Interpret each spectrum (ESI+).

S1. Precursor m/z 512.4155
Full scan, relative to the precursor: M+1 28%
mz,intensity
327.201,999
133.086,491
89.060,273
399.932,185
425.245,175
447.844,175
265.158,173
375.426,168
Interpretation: C26H58NO8+; most likely C26H54O8 as [M+NH4]+. No structure assigned. Class: Organooxygen compounds. Retention 1608 s. Energy setting: 23.
Structure candidates for C26H54O8 [M+NH4]+, most likely first: Dodecylheptaglycol, CCCCCCCCCCCCOCCOCCOCCOCCOCCOCCOCCO (0.15); CCCCCCCCCCC(C)OCCOCCOCCOCCOCCOCCOCCO (in silico) (0.04); not listed (0.81)

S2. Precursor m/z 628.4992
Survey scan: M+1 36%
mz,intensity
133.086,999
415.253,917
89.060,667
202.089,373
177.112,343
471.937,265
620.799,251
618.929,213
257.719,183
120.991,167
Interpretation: Peaks explained: 415.253 C18H39O10+, 133.086 C6H13O3+, 89.060 C4H9O2+. C32H70NO10+; most likely C32H66O10 as [M+NH4]+. No structure assigned. Retention 1609 s. Energy setting: 23.
Structure candidates for C32H66O10 [M+NH4]+, most likely first: CCCCCCCCCCCCCCOCCOCCOCCOCCOCCOCCOCCOCCOCCO (0.28); CCCCCCCCCCCCC(C)OCCOCCOCCOCCOCCOCCOCCOCCOCCO (in silico) (0.07); not listed (0.65)

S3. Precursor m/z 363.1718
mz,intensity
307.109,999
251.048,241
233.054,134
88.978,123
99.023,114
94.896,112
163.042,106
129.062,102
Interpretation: Neutral losses: C4H8 to 307.109. Fragment formulas: 307.109 C16H20O4P+, 251.048 C12H12O4P+. Tentative composition C20H28O4P+. The spectrum may be mixed. Retention 1609 s. Energy setting: 23.
Structure candidates for C20H27O4P [M+H]+, most likely first: bis(4-tert-butylphenyl) hydrogen phosphate, CC(C)(C)c1ccc(OP(=O)(O)Oc2ccc(C(C)(C)C)cc2)cc1 (0.20); 2-Ethylhexyl diphenyl phosphate, CCCCC(CC)COP(=O)(Oc1ccccc1)Oc1ccccc1 (0.05); (2,3-ditert-butylphenyl) phenyl hydrogen phosphate, CC(C)(C)c1cccc(OP(=O)(O)Oc2ccccc2)c1C(C)(C)C (0.04); not listed (0.71)

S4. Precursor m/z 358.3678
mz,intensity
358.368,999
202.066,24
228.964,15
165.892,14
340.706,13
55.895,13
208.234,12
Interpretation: Tentative composition C22H48NO2+. The spectrum may be mixed. Retention 1610 s. Energy setting: 23.

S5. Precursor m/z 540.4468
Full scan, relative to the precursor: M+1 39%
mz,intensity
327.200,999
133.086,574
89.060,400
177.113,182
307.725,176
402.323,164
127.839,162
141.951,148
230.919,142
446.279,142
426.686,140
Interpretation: [M+NH4]+ of C28H58O8; a weak lead is CCCCCCCCCCCCCCOCCOCCOCCOCCOCCOCCOCCO or something close to it. Class: Organooxygen compounds. Retention 1610 s. Energy setting: 23.
Structure candidates for C28H58O8 [M+NH4]+, most likely first: CCCCCCCCCCCCCCOCCOCCOCCOCCOCCOCCOCCO (0.45); not listed (0.55)

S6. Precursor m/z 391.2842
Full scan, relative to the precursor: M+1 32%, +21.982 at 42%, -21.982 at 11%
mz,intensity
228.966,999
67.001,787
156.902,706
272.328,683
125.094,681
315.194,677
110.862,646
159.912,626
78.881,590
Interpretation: Tentative composition C24H39O4+. A better scan would help confirm this. Some main peaks are unassigned, so the spectrum may be mixed. Retention 1612 s. Energy setting: 23.

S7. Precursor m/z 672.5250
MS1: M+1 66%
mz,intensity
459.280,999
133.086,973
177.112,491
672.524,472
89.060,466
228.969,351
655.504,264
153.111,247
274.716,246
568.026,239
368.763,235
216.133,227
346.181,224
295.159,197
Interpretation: Assigned ions: 459.280 C20H43O11+, 177.112 C8H17O4+, 133.086 C6H13O3+, 89.060 C4H9O2+. Tentative composition C34H74NO11+. Retention 1612 s. Energy setting: 23.
Structure candidates for C34H70O11 [M+NH4]+, most likely first: CCCCCCCCCCCCCCOCCOCCOCCOCCOCCOCCOCCOCCOCCOCCO (0.14); not listed (0.86)

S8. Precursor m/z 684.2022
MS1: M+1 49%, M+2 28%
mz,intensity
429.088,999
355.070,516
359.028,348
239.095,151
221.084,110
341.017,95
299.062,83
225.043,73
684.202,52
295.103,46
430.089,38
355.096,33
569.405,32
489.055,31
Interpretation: Reads as siloxane background ion. Retention 1613 s. Energy setting: 23.

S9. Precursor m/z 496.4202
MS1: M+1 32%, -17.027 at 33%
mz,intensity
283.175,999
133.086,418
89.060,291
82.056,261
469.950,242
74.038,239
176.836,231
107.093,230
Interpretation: C26H58NO7+; most likely C26H54O7 as [M+NH4]+. No structure assigned. Retention 1613 s. Energy setting: 23.
Structure candidates for C26H54O7 [M+NH4]+, most likely first: 3,6,9,12,15,18-Hexaoxadotriacontan-1-ol, CCCCCCCCCCCCCCOCCOCCOCCOCCOCCOCCO (0.46); CCCCCCCOCCOCCOCCOCCOCCOCCOCCCCCCC (0.03); CCCCCCCCCCOCCOCCOCCOCCOCCOCCOCCCC (0.03); not listed (0.48)

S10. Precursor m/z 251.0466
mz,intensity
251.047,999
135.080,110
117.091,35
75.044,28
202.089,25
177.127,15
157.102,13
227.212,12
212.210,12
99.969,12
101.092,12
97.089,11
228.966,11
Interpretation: No confident formula. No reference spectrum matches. Retention 1614 s. Energy setting: 23.

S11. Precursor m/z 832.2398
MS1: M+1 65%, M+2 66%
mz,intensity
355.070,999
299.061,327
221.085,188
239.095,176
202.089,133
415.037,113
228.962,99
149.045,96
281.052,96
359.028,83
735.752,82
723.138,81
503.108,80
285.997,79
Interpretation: Reads as siloxane background ion. Retention 1616 s. Energy setting: 23.

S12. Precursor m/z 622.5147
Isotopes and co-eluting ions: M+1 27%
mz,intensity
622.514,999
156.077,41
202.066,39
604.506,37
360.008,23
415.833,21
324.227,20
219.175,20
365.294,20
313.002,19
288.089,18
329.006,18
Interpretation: Reads as inorganic or metal-containing ion. A better scan would help confirm this. Retention 1616 s. Energy setting: 23.

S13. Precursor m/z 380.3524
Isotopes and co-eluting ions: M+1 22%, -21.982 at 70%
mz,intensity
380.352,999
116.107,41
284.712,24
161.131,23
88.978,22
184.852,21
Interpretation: Tentative composition C24H46NO2+. Retention 1617 s. Energy setting: 23.

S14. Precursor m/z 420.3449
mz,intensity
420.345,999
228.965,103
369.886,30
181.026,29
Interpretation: Composition C24H47NNaO3+; not identified further. This ion alone may not settle the call. The spectrum may be mixed. Retention 1617 s. Energy setting: 23.

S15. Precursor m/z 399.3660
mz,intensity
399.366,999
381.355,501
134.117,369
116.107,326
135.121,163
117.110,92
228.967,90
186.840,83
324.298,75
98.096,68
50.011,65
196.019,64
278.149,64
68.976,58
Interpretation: Neutral losses: H2O to 381.355. Composition C24H48NO3+; not identified further. What was isolated is the M+1 isotope of that ion. The spectrum may be mixed. Retention 1618 s. Energy setting: 23.

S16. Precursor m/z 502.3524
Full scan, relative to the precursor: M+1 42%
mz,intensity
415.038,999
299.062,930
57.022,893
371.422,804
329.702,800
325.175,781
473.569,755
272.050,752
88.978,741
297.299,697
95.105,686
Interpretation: Reads as siloxane background ion. A better scan would help confirm this. Retention 1618 s. Energy setting: 23.

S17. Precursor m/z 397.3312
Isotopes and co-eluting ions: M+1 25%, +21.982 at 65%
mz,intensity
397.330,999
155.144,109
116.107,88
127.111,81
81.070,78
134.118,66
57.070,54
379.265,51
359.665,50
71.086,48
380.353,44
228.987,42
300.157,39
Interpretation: Peaks explained: 155.144 C10H19O+, 127.111 C8H15O+, 81.070 C6H9+, 71.086 C5H11+, 57.070 C4H9+. Tentative composition C24H45O4+. Retention 1619 s. Energy setting: 23.

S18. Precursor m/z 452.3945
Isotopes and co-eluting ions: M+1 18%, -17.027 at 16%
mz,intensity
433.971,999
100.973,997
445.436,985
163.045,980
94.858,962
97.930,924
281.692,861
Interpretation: Tentative composition C24H54NO6+. A better scan would help confirm this. Some main peaks are unassigned, so the spectrum may be mixed. Retention 1619 s. Energy setting: 23.

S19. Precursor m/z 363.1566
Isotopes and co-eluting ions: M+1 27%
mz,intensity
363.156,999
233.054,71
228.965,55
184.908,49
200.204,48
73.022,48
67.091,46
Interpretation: Tentative composition C21H24NaO4+. This ion alone may not settle the call. Retention 1621 s. Energy setting: 23.

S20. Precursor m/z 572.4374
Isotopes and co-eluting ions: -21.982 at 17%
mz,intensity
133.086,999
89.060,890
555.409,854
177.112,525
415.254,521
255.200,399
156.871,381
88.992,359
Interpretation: Peaks explained: 555.409 C28H59O10+, 133.086 C6H13O3+, 89.060 C4H9O2+. [M+NH4]+ of C28H58O10; a weak lead is CCCCCCCCCCOCCOCCOCCOCCOCCOCCOCCOCCOCCO or something close to it. Class: Organooxygen compounds. Retention 1622 s. Energy setting: 23.
Structure candidates for C28H58O10 [M+NH4]+, most likely first: CCCCCCCCCCOCCOCCOCCOCCOCCOCCOCCOCCOCCO (0.53); CC(C)CCCCCCCOCCOCCOCCOCCOCCOCCOCCOCCOCCO (0.04); not listed (0.43)

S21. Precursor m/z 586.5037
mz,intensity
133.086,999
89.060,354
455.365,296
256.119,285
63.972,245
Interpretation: Tentative composition C34H68NO6+. The spectrum may be mixed. Retention 1624 s. Energy setting: 23.

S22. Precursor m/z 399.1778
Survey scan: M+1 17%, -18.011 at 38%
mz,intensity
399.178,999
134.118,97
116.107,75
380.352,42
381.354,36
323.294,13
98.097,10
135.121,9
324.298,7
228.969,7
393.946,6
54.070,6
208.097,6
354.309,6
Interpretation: No confident formula. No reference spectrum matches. Retention 1625 s. Energy setting: 23.

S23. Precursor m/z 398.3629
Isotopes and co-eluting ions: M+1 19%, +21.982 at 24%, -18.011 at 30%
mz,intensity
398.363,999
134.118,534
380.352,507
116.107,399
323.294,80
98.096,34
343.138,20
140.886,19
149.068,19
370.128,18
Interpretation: Neutral losses: H2O to 380.352. Tentatively the lipid FA 18:1 amide of diisopropanolamine (C24H47NO3, [M+H]+). Retention 1626 s. Energy setting: 23.

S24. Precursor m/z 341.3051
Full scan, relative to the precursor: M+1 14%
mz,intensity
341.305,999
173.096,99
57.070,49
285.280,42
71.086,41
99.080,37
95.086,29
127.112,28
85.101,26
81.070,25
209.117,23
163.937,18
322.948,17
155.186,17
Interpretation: Peaks explained: 127.112 C8H15O+, 99.080 C6H11O+, 95.086 C7H11+, 85.101 C6H13+, 71.086 C5H11+, 57.070 C4H9+. Composition C21H41O3+; not identified further. Retention 1627 s. Energy setting: 23.

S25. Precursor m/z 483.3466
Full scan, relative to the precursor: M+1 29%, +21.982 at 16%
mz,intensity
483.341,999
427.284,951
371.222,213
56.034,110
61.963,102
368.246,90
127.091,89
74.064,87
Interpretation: Neutral losses: C4H8 to 427.284. Tentative composition C31H47O4+. A better scan would help confirm this. Retention 1628 s. Energy setting: 23.

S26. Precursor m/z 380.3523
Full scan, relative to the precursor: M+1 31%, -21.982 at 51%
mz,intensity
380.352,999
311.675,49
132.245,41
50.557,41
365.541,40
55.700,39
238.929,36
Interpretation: Tentative composition C24H46NO2+. A better scan would help confirm this. Retention 1628 s. Energy setting: 23.

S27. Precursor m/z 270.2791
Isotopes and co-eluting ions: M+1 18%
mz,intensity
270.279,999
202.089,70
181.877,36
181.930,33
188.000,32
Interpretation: Tentative composition C17H36NO+. Retention 1628 s. Energy setting: 23.

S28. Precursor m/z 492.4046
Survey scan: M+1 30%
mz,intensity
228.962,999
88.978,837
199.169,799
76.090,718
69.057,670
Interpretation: Tentative composition C30H54NO4+. A better scan would help confirm this. Some main peaks are unassigned, so the spectrum may be mixed. Retention 1629 s. Energy setting: 23.

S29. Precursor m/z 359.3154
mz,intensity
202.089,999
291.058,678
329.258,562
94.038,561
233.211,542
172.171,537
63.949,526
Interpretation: Tentative composition C21H43O4+. Some main peaks are unassigned, so the spectrum may be mixed. The spectrum may be mixed. Retention 1629 s. Energy setting: 23.

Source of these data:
Species: Homo sapiens
MS platform: Thermo Orbitrap Exploris 240
Study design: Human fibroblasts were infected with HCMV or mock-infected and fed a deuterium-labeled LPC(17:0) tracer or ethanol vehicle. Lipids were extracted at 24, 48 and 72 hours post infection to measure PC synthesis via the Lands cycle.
Material: cultured fibroblast cells
Time: 24 hours post infection
Strain: HFF-hTERT fibroblasts
Treatment: mock infection
Title: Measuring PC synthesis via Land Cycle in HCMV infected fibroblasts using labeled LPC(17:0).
